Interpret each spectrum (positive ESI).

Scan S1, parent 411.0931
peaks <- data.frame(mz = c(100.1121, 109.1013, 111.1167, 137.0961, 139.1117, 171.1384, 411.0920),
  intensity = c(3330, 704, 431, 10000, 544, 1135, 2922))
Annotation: Fragments with one fitting formula: 171.1384 C10H19O2+, 139.1117 C9H15O+, 137.0961 C9H13O+, 109.1013 C8H13+, 100.1121 C6H14N+. Tentative formulas, best first: C22H20ClN2O2S+ 0.42; C16H21ClN2NaO7+ 0.09. Retention time: 10.6 min.

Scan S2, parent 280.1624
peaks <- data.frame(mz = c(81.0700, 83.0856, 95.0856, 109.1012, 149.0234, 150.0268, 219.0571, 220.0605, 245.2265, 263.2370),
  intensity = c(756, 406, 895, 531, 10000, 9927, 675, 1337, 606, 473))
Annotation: The ion is C16H23O4+. The selected precursor is its M+1 isotope peak. Retention time: 10.6 min.

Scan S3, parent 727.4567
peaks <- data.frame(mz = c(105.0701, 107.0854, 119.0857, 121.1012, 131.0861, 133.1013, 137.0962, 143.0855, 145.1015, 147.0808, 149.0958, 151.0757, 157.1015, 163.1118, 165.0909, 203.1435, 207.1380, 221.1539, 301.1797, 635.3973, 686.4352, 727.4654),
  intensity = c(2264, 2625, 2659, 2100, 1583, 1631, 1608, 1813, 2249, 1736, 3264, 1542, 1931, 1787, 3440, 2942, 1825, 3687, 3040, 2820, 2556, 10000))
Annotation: Tentative formulas, best first: C46H63O7+ 0.64. Top candidate: [M+H]+ of C46H62O7. Assuming C46H63O7+: peaks explained: 301.1797 C19H25O3+, 221.1539 C14H21O2+, 207.1380 C13H19O2+, 203.1435 C14H19O+, 165.0909 C10H13O2+, 163.1118 C11H15O+, 157.1015 C12H13+, 151.0757 C9H11O2+, 149.0958 C10H13O+, 147.0808 C10H11O+, 145.1015 C11H13+, 143.0855 C11H11+, 137.0962 C9H13O+, 133.1013 C10H13+, 131.0861 C10H11+, 121.1012 C9H13+, 119.0857 C9H11+, 107.0854 C8H11+, 105.0701 C8H9+. Retention time: 10.6 min.

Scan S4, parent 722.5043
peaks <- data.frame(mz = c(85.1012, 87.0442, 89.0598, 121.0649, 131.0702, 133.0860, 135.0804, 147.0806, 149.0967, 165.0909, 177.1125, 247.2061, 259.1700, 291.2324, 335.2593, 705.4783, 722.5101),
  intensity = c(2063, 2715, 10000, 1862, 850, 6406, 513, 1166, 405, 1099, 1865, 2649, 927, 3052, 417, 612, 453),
  ann = c("C6H13+", "C4H7O2+", "C4H9O2+", "C8H9O+", "C6H11O3+", "C6H13O3+", "C9H11O+", "C10H11O+", "C10H13O+", "C10H13O2+", "C8H17O4+", "C17H27O+", "C17H23O2+", "C19H31O2+", "C21H35O3+", "C37H69O12+ (NH3 lost)", "C37H72NO12+ (precursor)"))
Annotation: [M+NH4]+ of C37H68O12; a weak lead is CCCCCCCCCc1ccc(OCCOCCOCCOCCOCCOCCOCCOCCOCCOCCOCCO)cc1 or something close to it. Class: Phenol ethers. Retention time: 10.6 min.
Structure candidates for C37H68O12 [M+NH4]+, most likely first: CCCCCCCCCc1ccc(OCCOCCOCCOCCOCCOCCOCCOCCOCCOCCOCCO)cc1, p=34% | CCCCCCC(C)(C)c1ccc(OCCOCCOCCOCCOCCOCCOCCOCCOCCOCCOCCO)cc1, p=9% | CCC(C)CCC(CC)c1ccc(OCCOCCOCCOCCOCCOCCOCCOCCOCCOCCOCCO)cc1, p=4% | none of these, p=53%

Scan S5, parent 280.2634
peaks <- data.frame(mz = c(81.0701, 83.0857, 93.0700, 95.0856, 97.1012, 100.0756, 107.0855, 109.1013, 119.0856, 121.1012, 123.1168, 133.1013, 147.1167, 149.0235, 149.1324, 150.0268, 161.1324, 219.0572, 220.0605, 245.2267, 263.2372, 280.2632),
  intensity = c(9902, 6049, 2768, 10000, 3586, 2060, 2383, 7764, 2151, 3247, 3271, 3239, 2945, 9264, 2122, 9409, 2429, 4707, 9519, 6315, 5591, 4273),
  ann = c("C6H9+", "C6H11+", "C7H9+", "C7H11+", "C7H13+", "C5H10NO+", "C8H11+", "C8H13+", "C9H11+", "C9H13+", "C9H15+", "C10H13+", "C11H15+", NA, "C11H17+", NA, NA, NA, NA, "C18H29+ (H2O + NH3 lost)", "C18H31O+ (NH3 lost)", "C18H34NO+ (precursor)"))
Annotation: Probably FA 18:2 amide, C18H33NO, as [M+H]+. Retention time: 10.6 min.

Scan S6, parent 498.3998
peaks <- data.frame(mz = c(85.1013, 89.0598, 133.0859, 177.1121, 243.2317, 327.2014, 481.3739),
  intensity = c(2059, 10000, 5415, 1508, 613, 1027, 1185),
  ann = c("C6H13+", "C4H9O2+", "C6H13O3+", "C8H17O4+", "C15H31O2+", "C14H31O8+", "C25H53O8+ (NH3 lost)"))
Annotation: [M+NH4]+ of C25H52O8; a weak lead is CCCCCCCCCCCOCCOCCOCCOCCOCCOCCOCCO or something close to it. Class: Organooxygen compounds. Retention time: 10.7 min.
Structure candidates for C25H52O8 [M+NH4]+, most likely first: CCCCCCCCCCCOCCOCCOCCOCCOCCOCCOCCO, p=55% | none of these, p=45%

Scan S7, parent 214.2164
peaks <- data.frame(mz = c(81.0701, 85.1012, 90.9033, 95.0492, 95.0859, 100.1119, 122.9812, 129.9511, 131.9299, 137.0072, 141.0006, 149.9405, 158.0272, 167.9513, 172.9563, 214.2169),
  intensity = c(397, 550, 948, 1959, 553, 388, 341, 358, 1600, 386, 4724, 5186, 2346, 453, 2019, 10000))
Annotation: Best ion formula, uncertain: C13H28NO+. Retention time: 10.7 min.

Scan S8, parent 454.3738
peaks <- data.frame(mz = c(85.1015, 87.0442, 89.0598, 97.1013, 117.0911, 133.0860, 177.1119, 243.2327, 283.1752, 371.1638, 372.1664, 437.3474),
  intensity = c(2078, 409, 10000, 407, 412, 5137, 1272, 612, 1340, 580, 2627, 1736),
  ann = c("C6H13+", "C4H7O2+", "C4H9O2+", "C7H13+", "C6H13O2+", "C6H13O3+", "C8H17O4+", "C15H31O2+", "C12H27O7+", NA, NA, "C23H49O7+ (NH3 lost)"))
Annotation: [M+NH4]+ of C23H48O7; a weak lead is CCCCCCCCCCCOCCOCCOCCOCCOCCOCCO or something close to it. Class: Organooxygen compounds. Retention time: 10.7 min.
Structure candidates for C23H48O7 [M+NH4]+, most likely first: CCCCCCCCCCCOCCOCCOCCOCCOCCOCCO, p=65% | none of these, p=35%

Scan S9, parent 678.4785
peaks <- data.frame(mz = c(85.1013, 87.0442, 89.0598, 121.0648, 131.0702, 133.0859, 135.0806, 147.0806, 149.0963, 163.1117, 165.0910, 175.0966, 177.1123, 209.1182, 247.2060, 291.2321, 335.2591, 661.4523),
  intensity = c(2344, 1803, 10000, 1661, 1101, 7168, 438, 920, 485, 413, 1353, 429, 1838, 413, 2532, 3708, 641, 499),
  ann = c("C6H13+", "C4H7O2+", "C4H9O2+", "C8H9O+", "C6H11O3+", "C6H13O3+", "C9H11O+", "C10H11O+", "C10H13O+", "C11H15O+", "C10H13O2+", "C8H15O4+", "C8H17O4+", "C12H17O3+", "C17H27O+", "C19H31O2+", "C21H35O3+", "C35H65O11+ (NH3 lost)"))
Annotation: [M+NH4]+ of C35H64O11; a weak lead is CCCCCCCCCc1ccc(OCCOCCOCCOCCOCCOCCOCCOCCOCCOCCO)cc1 or something close to it. Class: Phenol ethers. Retention time: 10.7 min.
Structure candidates for C35H64O11 [M+NH4]+, most likely first: CCCCCCCCCc1ccc(OCCOCCOCCOCCOCCOCCOCCOCCOCCOCCO)cc1, p=18% | CCCCCCC(C)(C)c1ccc(OCCOCCOCCOCCOCCOCCOCCOCCOCCOCCO)cc1, p=14% | CC(C)CC(C)CC(C)c1ccc(OCCOCCOCCOCCOCCOCCOCCOCCOCCOCCO)cc1, p=6% | none of these, p=62%

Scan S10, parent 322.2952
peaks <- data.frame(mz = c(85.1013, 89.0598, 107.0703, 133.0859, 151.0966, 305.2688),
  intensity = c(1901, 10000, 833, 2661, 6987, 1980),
  ann = c("C6H13+", NA, "C4H11O3+", NA, "C6H15O4+", "C17H37O4+ (NH3 lost)"))
Annotation: [M+NH4]+ of C17H36O4; a weak lead is 2-[2-(2-undecoxyethoxy)ethoxy]ethanol, CCCCCCCCCCCOCCOCCOCCO or something close to it. Class: Organooxygen compounds. Retention time: 10.7 min.
Structure candidates for C17H36O4 [M+NH4]+, most likely first: 2-[2-(2-undecoxyethoxy)ethoxy]ethanol, CCCCCCCCCCCOCCOCCOCCO, p=69% | 2-[2-[2-(9-methyldecoxy)ethoxy]ethoxy]ethanol, CC(C)CCCCCCCCOCCOCCOCCO, p=7% | none of these, p=24%

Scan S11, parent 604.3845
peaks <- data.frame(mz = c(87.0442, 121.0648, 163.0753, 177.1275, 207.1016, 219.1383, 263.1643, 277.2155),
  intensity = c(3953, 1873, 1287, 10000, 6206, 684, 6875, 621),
  ann = c("C4H7O2+", "C8H9O+", "C10H11O2+", "C12H17O+", "C12H15O3+", "C14H19O2+", "C16H23O3+", "C18H29O2+"))
Annotation: Likely Cc1cc(CCC(=O)OCCOCCOCCOC(=O)CCc2cc(C)c(O)c(C(C)(C)C)c2)cc(C(C)(C)C)c1O (C34H50O8, [M+NH4]+). Class: Benzene and substituted derivatives. Retention time: 10.7 min.
Structure candidates for C34H50O8 [M+NH4]+, most likely first: Cc1cc(CCC(=O)OCCOCCOCCOC(=O)CCc2cc(C)c(O)c(C(C)(C)C)c2)cc(C(C)(C)C)c1O, p=84% | none of these, p=16%

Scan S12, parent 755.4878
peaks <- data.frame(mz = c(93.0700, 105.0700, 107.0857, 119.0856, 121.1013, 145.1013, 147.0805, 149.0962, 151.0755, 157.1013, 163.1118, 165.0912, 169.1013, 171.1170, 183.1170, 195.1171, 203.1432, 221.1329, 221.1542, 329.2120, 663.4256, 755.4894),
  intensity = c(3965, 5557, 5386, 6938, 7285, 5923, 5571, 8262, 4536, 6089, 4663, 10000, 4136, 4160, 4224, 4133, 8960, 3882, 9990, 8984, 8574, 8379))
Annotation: Tentative formulas, best first: C48H67O7+ 0.68; C41H72O10P+ 0.10. Top candidate: [M+H]+ of C48H66O7. Assuming C48H67O7+: assigned ions: 663.4256 C41H59O7+, 329.2120 C21H29O3+, 221.1542 C14H21O2+, 221.1329 C17H17+, 203.1432 C14H19O+, 195.1171 C15H15+, 183.1170 C14H15+, 171.1170 C13H15+, 169.1013 C13H13+, 165.0912 C10H13O2+, 163.1118 C11H15O+, 157.1013 C12H13+, 151.0755 C9H11O2+, 149.0962 C10H13O+, 147.0805 C10H11O+, 145.1013 C11H13+, 121.1013 C9H13+, 119.0856 C9H11+, 107.0857 C8H11+, 105.0700 C8H9+, 93.0700 C7H9+. Retention time: 10.7 min.

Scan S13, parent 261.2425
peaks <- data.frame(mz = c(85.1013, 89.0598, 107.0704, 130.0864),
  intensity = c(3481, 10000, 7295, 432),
  ann = c("C6H13+", NA, "C4H11O3+", NA))
Annotation: Likely 2-(2-undecoxyethoxy)ethanol, CCCCCCCCCCCOCCOCCO or a close isomer (C15H32O3, [M+H]+). Class: Organooxygen compounds. Retention time: 10.7 min.
Structure candidates for C15H32O3 [M+H]+, most likely first: 2-(2-undecoxyethoxy)ethanol, CCCCCCCCCCCOCCOCCO, p=72% | none of these, p=28%

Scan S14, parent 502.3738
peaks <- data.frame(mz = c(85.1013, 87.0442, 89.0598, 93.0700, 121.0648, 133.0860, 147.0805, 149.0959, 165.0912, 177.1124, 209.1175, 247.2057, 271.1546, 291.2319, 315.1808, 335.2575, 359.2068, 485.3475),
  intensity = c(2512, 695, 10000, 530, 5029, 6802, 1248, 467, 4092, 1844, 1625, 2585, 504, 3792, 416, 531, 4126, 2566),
  ann = c("C6H13+", "C4H7O2+", NA, "C7H9+", "C8H9O+", NA, "C10H11O+", "C10H13O+", "C10H13O2+", NA, "C12H17O3+", "C17H27O+", "C14H23O5+", NA, "C16H27O6+", NA, "C18H31O7+", "C27H49O7+ (NH3 lost)"))
Annotation: [M+NH4]+ of C27H48O7; a weak lead is CCCCCCCCCc1ccc(OCCOCCOCCOCCOCCOCCO)cc1 or something close to it. Class: Benzene and substituted derivatives. Retention time: 10.7 min.
Structure candidates for C27H48O7 [M+NH4]+, most likely first: CCCCCCC(C)(C)c1ccc(OCCOCCOCCOCCOCCOCCO)cc1, p=21% | CCCCCCCCCc1ccc(OCCOCCOCCOCCOCCOCCO)cc1, p=14% | none of these, p=65%

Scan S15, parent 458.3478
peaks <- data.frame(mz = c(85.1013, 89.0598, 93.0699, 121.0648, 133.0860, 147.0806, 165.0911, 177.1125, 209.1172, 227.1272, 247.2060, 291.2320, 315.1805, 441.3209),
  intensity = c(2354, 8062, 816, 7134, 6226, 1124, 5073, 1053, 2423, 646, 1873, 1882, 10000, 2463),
  ann = c("C6H13+", NA, "C7H9+", "C8H9O+", NA, "C10H11O+", "C10H13O2+", NA, "C12H17O3+", "C12H19O4+", "C17H27O+", NA, "C16H27O6+", "C25H45O6+ (NH3 lost)"))
Annotation: [M+NH4]+ of C25H44O6; a weak lead is CCCCCCCCCc1ccc(OCCOCCOCCOCCOCCO)cc1 or something close to it. Class: Benzene and substituted derivatives. Retention time: 10.7 min.
Structure candidates for C25H44O6 [M+NH4]+, most likely first: CCCCCCC(C)(C)c1ccc(OCCOCCOCCOCCOCCO)cc1, p=28% | CCCCCCCCCc1ccc(OCCOCCOCCOCCOCCO)cc1, p=14% | none of these, p=58%

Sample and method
Source given for the study: environmental samples
Mass spectrometer: Q Exactive
Material: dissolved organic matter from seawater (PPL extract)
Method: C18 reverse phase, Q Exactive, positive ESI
Extract: solid phase extraction (PPL), methanol
Dataset: Lab ETNP 2017 and 2018
Repository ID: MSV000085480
